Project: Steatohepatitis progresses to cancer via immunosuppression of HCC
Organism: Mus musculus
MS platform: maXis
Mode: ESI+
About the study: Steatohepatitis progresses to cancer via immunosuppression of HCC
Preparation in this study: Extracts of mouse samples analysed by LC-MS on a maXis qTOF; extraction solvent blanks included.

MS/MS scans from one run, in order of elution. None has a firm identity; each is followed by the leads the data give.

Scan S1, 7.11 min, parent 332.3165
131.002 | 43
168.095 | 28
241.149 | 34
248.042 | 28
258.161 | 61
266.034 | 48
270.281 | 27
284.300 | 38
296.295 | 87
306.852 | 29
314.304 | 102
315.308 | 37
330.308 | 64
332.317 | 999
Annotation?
Neutral losses: H2O to 314.304, 2 H2O to 296.295. Formula: undetermined. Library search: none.

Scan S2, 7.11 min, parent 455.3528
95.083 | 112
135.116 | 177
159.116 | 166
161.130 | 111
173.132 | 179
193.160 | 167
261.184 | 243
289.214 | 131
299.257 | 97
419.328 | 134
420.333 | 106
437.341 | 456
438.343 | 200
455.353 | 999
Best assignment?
Neutral losses: H2O to 437.341. Low-mass fragments fit 173.132 C13H17+, 159.116 C12H15+, 135.116 C10H15+. Formula: undetermined. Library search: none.

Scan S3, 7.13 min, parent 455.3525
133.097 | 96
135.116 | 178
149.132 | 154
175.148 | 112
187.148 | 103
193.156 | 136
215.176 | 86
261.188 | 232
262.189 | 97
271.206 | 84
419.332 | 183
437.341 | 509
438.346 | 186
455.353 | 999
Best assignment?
Neutral losses: H2O to 437.341. Low-mass fragments fit 149.132 C11H17+, 135.116 C10H15+, 133.097 C5H13N2O2+. Formula: undetermined. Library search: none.

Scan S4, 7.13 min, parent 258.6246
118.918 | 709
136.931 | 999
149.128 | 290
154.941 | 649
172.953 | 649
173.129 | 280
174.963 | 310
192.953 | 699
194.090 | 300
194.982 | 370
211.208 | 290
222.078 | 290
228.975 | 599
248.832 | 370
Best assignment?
Likely inorganic or metal-containing ion.

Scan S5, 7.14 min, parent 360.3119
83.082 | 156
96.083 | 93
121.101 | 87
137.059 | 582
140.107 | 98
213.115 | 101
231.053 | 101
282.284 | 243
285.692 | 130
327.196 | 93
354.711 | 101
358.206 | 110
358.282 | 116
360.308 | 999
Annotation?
Tentative composition C20H42NO4+. A better scan would help confirm this.

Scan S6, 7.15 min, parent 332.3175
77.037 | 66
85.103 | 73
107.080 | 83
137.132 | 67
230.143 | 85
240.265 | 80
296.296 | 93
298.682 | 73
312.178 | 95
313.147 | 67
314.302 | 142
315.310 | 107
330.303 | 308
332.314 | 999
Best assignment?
Tentative composition C19H42NO3+. A better scan would help confirm this.

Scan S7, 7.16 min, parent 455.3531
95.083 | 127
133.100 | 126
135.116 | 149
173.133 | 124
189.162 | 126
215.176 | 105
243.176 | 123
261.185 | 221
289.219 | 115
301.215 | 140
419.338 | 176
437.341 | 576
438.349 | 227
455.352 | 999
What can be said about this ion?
The ion is C30H47O3+. A better scan would help confirm this.

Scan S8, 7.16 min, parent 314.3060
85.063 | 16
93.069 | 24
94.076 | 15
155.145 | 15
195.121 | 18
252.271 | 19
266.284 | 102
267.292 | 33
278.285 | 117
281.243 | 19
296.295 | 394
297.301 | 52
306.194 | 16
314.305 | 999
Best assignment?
The ion is C19H40NO2+. A better scan would help confirm this.
